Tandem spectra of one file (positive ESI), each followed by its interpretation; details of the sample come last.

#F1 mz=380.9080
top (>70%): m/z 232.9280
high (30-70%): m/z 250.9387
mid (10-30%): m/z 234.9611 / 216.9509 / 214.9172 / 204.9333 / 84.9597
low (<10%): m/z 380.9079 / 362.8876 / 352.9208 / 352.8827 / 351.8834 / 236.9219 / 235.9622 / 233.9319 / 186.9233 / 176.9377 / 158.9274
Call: Reads as inorganic or metal-containing ion. RT 0.2 min.

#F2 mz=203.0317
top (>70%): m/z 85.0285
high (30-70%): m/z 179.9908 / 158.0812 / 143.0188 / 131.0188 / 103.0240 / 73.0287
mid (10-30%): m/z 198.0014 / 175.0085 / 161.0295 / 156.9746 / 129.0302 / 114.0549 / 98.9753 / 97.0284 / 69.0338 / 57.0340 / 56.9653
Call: Fragments with one fitting formula: 114.0549 C5H8NO2+, 97.0284 C5H5O2+, 85.0285 C4H5O2+, 73.0287 C3H5O2+, 69.0338 C4H5O+, 57.0340 C3H5O+. RT 0.3 min.

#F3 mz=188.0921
top (>70%): m/z 188.0916 [C8H14NO4+ precursor] / 142.0498 [C6H8NO3+ loss of C2H6O]
high (30-70%): m/z 170.0808 [C8H12NO3+ loss of H2O] / 142.0862 [C7H12NO2+ loss of CH2O2] / 128.0706 [C6H10NO2+ loss of C2H4O2] / 114.0549 [C5H8NO2+ loss of C3H6O2] / 97.0284 [C5H5O2+ loss of C3H9NO2] / 85.0285 [C4H5O2+] / 84.0445 [C4H6NO+] / 69.0338 [C4H5O+]
mid (10-30%): m/z 171.0766 / 146.0811 [C6H12NO3+ loss of C2H2O] / 127.0388 [C6H7O3+ loss of C2H7NO] / 115.0387 [C5H7O3+ loss of C3H7NO] / 99.0441 [C5H7O2+ loss of C3H7NO2] / 83.0493 [C5H7O+] / 81.0337 [C5H5O+] / 56.9653
Call: Likely formula C8H13NO4 ([M+H]+, ion C8H14NO4+). RT 0.4 min.

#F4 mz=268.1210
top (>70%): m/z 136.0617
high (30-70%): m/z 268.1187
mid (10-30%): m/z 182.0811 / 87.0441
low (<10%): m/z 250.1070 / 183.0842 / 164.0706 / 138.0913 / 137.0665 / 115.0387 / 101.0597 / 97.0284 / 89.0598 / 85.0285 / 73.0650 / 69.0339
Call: Fragments with one fitting formula: 138.0913 C8H12NO+, 136.0617 C5H6N5+, 101.0597 C5H9O2+, 87.0441 C4H7O2+. Commonly read as 136.0617 (protonated adenine), though other structures fit. RT 0.4 min.

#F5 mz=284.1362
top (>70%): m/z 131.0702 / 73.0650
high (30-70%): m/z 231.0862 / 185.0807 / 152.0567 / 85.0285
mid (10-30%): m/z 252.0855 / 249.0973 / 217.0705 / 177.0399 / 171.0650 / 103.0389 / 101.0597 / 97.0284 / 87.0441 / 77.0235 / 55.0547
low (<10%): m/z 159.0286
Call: Fragments with one fitting formula: 131.0702 C6H11O3+, 103.0389 C4H7O3+, 101.0597 C5H9O2+, 97.0284 C5H5O2+, 87.0441 C4H7O2+, 85.0285 C4H5O2+, 77.0235 C2H5O3+, 73.0650 C4H9O+, 55.0547 C4H7+. RT 0.4 min.

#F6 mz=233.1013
top (>70%): m/z 125.0233 [C6H5O3+]
high (30-70%): m/z 97.0284 [C5H5O2+] / 73.0650 [C4H9O+]
mid (10-30%): m/z 233.1026 [C10H17O6+ precursor] / 133.0494 [C5H9O4+] / 115.0390 [C5H7O3+] / 101.0598 [C5H9O2+] / 85.0285 [C4H5O2+] / 69.0338 [C4H5O+] / 55.0547 [C4H7+]
low (<10%): m/z 202.0475 / 197.0809 [C10H13O4+ loss of 2 H2O] / 155.0702 [C8H11O3+ loss of C2H6O3] / 137.0596 / 126.0265 / 96.0445 / 73.0287 [C3H5O2+] / 57.0339 [C3H5O+]
Call: Best ion formula, uncertain: C10H17O6+. RT 0.5 min.

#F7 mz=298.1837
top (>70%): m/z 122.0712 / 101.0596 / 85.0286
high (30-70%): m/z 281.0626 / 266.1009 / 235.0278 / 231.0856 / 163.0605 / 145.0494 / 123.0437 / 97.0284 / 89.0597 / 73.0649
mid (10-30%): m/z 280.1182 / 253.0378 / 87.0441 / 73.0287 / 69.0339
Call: Fragments with one fitting formula: 97.0284 C5H5O2+, 89.0597 C4H9O2+, 87.0441 C4H7O2+, 85.0286 C4H5O2+, 73.0649 C4H9O+, 73.0287 C3H5O2+, 69.0339 C4H5O+. Commonly read as 89.0597 (polyethylene glycol unit), though other structures fit. RT 0.5 min.

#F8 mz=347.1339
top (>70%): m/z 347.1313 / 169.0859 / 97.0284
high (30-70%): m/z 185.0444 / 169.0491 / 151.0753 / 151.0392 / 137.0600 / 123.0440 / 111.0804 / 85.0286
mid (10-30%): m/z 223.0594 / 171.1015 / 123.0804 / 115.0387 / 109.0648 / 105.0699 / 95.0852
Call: Neutral losses: C6H8O6 to 171.1015. Tentative formulas, best first: C15H23O9+, score 0.65; C16H19N4O5+, score 0.33. If right, neutral C15H22O9, [M+H]+. Under C15H23O9+: fragments: 185.0444 C8H9O5+, 171.1015 C9H15O3+, 169.0859 C9H13O3+, 169.0491 C8H9O4+, 151.0753 C9H11O2+, 151.0392 C8H7O3+, 123.0804 C8H11O+, 123.0440 C7H7O2+, 115.0387 C5H7O3+, 111.0804 C7H11O+, 109.0648 C7H9O+, 105.0699 C8H9+, 97.0284 C5H5O2+, 95.0852 C7H11+, 85.0286 C4H5O2+. RT 0.5 min.

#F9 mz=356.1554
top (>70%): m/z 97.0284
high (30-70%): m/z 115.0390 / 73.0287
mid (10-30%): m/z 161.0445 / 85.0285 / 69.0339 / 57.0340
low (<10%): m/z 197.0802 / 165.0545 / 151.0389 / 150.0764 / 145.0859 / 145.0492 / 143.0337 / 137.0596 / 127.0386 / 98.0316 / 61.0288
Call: Tentative formulas, best first: C13H26NO10+, score 0.53. If right, neutral C13H22O10, [M+NH4]+. Under C13H26NO10+: peaks explained: 197.0802 C10H13O4+, 165.0545 C9H9O3+, 161.0445 C6H9O5+, 151.0389 C8H7O3+, 150.0764 C5H12NO4+, 145.0859 C7H13O3+, 145.0492 C6H9O4+, 143.0337 C6H7O4+, 127.0386 C6H7O3+, 115.0390 C5H7O3+, 97.0284 C5H5O2+, 85.0285 C4H5O2+, 73.0287 C3H5O2+, 69.0339 C4H5O+, 61.0288 C2H5O2+, 57.0340 C3H5O+. RT 0.5 min.

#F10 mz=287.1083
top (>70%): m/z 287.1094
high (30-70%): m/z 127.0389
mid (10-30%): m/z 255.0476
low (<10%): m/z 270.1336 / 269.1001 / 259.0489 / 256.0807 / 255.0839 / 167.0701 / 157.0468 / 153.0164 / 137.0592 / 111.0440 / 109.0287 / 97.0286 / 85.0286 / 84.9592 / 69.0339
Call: Fragments with one fitting formula: 111.0440 C6H7O2+, 109.0287 C6H5O2+, 97.0286 C5H5O2+, 85.0286 C4H5O2+, 69.0339 C4H5O+. RT 0.6 min.

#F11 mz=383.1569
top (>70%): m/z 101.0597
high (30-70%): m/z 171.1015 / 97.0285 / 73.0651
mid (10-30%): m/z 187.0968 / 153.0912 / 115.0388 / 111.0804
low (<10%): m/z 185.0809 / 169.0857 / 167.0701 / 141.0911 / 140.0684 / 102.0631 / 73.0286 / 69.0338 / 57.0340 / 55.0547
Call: Fragments with one fitting formula: 171.1015 C9H15O3+, 141.0911 C8H13O2+, 115.0388 C5H7O3+, 111.0804 C7H11O+, 101.0597 C5H9O2+, 97.0285 C5H5O2+, 73.0651 C4H9O+, 73.0286 C3H5O2+, 69.0338 C4H5O+, 57.0340 C3H5O+, 55.0547 C4H7+. RT 0.6 min.

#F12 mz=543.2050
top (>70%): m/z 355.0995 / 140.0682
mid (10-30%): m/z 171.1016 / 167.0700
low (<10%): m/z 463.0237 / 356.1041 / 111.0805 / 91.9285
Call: Fragments with one fitting formula: 171.1016 C9H15O3+, 111.0805 C7H11O+. RT 0.7 min.

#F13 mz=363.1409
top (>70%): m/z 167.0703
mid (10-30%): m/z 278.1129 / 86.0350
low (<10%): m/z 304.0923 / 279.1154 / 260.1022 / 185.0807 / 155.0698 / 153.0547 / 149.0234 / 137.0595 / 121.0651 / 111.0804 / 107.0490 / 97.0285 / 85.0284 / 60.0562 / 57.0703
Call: No confident match or formula. RT 0.8 min.

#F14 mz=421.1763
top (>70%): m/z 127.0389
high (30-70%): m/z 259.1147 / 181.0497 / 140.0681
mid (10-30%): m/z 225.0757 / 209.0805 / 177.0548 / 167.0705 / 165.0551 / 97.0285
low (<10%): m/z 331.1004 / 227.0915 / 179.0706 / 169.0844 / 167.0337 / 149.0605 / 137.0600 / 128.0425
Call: Fragments with one fitting formula: 127.0389 C6H7O3+, 97.0285 C5H5O2+. RT 0.8 min.

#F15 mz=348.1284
top (>70%): m/z 169.0494 [C8H9O4+]
high (30-70%): m/z 171.1016 [C9H15O3+] / 153.0909 [C9H13O2+] / 125.0596 [C7H9O2+] / 111.0804 [C7H11O+] / 97.0284 [C5H5O2+]
mid (10-30%): m/z 171.0652 [C8H11O4+] / 159.1020 [C8H15O3+] / 141.0904 [C8H13O2+] / 127.0755 [C7H11O2+] / 121.0645 / 111.0441 [C6H7O2+] / 107.0857 [C8H11+] / 85.0285 [C4H5O2+]
low (<10%): m/z 170.0529 / 151.0388 [C8H7O3+] / 137.0598 / 109.0644 [C7H9O+]
Call: Likely formula C14H18O9 ([M+NH4]+, ion C14H22NO9+). Likely class: Organooxygen compounds. This scan alone may not settle the call. RT 0.8 min.
Structure candidates for C14H18O9 [M+NH4]+, most likely first: 0.14 O=C(O)Cc1ccc(O)c(OC2OC(CO)C(O)C(O)C2O)c1 | 0.12 O=C(O)Cc1ccc(O)cc1OC1OC(CO)C(O)C(O)C1O | 0.04 Phenylacetic acid + 2O, O-Hex, O=C(O)Cc1cc(O)ccc1OC1OC(CO)C(O)C(O)C1O | 0.04 O=C(O)Cc1ccc(OC2OC(CO)C(O)C(O)C2O)c(O)c1 (in silico) | 0.66 not listed

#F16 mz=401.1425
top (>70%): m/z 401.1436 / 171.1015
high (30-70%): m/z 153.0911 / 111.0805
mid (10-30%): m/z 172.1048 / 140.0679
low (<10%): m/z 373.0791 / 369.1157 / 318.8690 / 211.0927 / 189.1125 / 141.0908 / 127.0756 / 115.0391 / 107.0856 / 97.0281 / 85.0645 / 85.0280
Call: Fragments with one fitting formula: 127.0756 C7H11O2+, 111.0805 C7H11O+. RT 0.8 min.

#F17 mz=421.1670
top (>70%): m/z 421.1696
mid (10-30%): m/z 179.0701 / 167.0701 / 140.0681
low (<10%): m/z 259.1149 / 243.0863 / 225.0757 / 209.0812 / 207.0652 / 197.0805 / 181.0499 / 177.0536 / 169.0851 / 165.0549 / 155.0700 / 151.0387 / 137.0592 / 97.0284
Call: Neutral losses: C6H10O5 to 259.1149. Fragments with one fitting formula: 97.0284 C5H5O2+. RT 0.9 min.

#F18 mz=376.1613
top (>70%): m/z 107.0491 [C7H7O+]
mid (10-30%): m/z 197.0809 [C10H13O4+] / 179.0702 [C10H11O3+] / 167.0703 [C9H11O3+] / 147.0442 [C9H7O2+] / 137.0597 / 125.0232 [C6H5O3+]
low (<10%): m/z 341.0862 / 180.0733 / 161.0447 [C6H9O5+] / 151.0755 [C9H11O2+] / 149.0599 / 143.0336 [C6H7O4+] / 133.0646 / 115.0389 [C5H7O3+] / 108.0525 / 97.0285 [C5H5O2+] / 85.0284 [C4H5O2+]
Call: Best ion formula, uncertain: C16H26NO9+. This scan alone may not settle the call. RT 0.9 min.

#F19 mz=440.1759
top (>70%): m/z 169.0859 [C9H13O3+]
high (30-70%): m/z 229.1071 [C11H17O5+] / 211.0965 [C11H15O4+] / 155.0703 [C8H11O3+]
mid (10-30%): m/z 197.0800 [C10H13O4+] / 183.1013 [C10H15O3+] / 179.0703 [C10H11O3+] / 151.0751 [C9H11O2+] / 151.0390 [C8H7O3+] / 140.0682 / 137.0598
low (<10%): m/z 315.0676 / 215.0912 [C10H15O5+] / 212.1001 / 170.0900 / 165.0540 [C9H9O3+] / 133.0648 [C9H9O+] / 109.0649 [C7H9O+]
Call: Best ion formula, uncertain: C17H30NO12+. RT 0.9 min.

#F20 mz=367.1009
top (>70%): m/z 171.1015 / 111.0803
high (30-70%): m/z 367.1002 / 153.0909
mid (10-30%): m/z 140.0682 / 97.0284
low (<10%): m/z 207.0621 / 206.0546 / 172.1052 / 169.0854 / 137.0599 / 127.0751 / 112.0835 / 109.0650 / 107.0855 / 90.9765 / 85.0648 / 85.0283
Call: Fragments with one fitting formula: 171.1015 C9H15O3+, 111.0803 C7H11O+, 107.0855 C8H11+, 97.0284 C5H5O2+. RT 1.0 min.

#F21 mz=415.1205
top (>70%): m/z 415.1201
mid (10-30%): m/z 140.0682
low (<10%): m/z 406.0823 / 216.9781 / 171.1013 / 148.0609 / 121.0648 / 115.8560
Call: Best ion formula, uncertain: C16H24NaO11+. This ion alone may not settle the call. RT 1.2 min.

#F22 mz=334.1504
top (>70%): m/z 137.0596
high (30-70%): m/z 121.0647
mid (10-30%): m/z 167.0703 [C9H11O3+] / 97.0284 [C5H5O2+]
low (<10%): m/z 302.0989 / 161.0441 [C6H9O5+] / 138.0630 / 122.0682 / 115.0387 [C5H7O3+] / 85.0284 [C4H5O2+]
Call: Best ion formula, uncertain: C14H24NO8+. This scan alone may not settle the call. RT 1.2 min.

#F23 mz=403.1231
top (>70%): m/z 403.1248 [C17H23O11+ precursor] / 243.0861 [C11H15O6+] / 155.0703 [C8H11O3+]
high (30-70%): m/z 225.0757 [C11H13O5+] / 207.0654 [C11H11O4+] / 181.0497 [C9H9O4+] / 140.0680 / 97.0284 [C5H5O2+]
mid (10-30%): m/z 193.0499 [C10H9O4+] / 165.0547 [C9H9O3+] / 140.0470 [C7H8O3+•]
low (<10%): m/z 244.0910 / 197.0810 [C10H13O4+] / 177.0539 [C10H9O3+] / 151.0387 [C8H7O3+] / 137.0594 / 111.0796 [C7H11O+] / 85.0286 [C4H5O2+]
Call: Likely formula C17H22O11 ([M+H]+, ion C17H23O11+). RT 1.2 min.

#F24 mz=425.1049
top (>70%): m/z 169.0859 [C9H13O3+]
high (30-70%): m/z 425.1038 [C17H22NaO11+ precursor] / 229.1071 [C11H17O5+] / 211.0964 [C11H15O4+] / 155.0703 [C8H11O3+]
mid (10-30%): m/z 215.0909 [C10H15O5+] / 197.0809 [C10H13O4+] / 151.0754 [C9H11O2+] / 137.0597
low (<10%): m/z 212.1000 / 183.1013 [C10H15O3+] / 179.0699 [C10H11O3+] / 170.0894 / 140.0682 / 133.0648 [C9H9O+] / 123.0804 [C8H11O+] / 109.0647 [C7H9O+] / 81.0700 [C6H9+]
Call: Likely formula C17H22O11 ([M+Na]+, ion C17H22NaO11+). This ion alone may not settle the call. RT 1.2 min.

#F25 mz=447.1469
top (>70%): m/z 447.1454 [C17H28NaO12+ precursor]
mid (10-30%): m/z 251.0893 [C11H16NaO5+] / 181.0836 [C8H14NaO3+] / 140.0685 / 115.0390 [C5H7O3+]
low (<10%): m/z 297.0117 / 249.7973 / 243.0851 [C11H15O6+] / 233.0804 [C13H13O4+] / 165.0544 [C9H9O3+] / 137.0595 / 97.0283 [C5H5O2+]
Call: Best ion formula, uncertain: C17H28NaO12+. RT 1.2 min.
Structure candidates for C17H28O12 [M+Na]+, most likely first: 0.18 CCOC1OCC(OC(C)=O)C(O)C1OC1OC(COC(C)=O)C(O)C(O)C1O | 0.82 not listed

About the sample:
Organism or sample type: Mus musculus
MS platform: Q Exactive
Study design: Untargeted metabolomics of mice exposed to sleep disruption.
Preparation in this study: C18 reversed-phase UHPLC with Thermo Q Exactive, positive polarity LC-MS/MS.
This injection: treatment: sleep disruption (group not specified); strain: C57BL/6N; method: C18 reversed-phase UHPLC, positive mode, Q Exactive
Study: ONR MouseStudy
Repository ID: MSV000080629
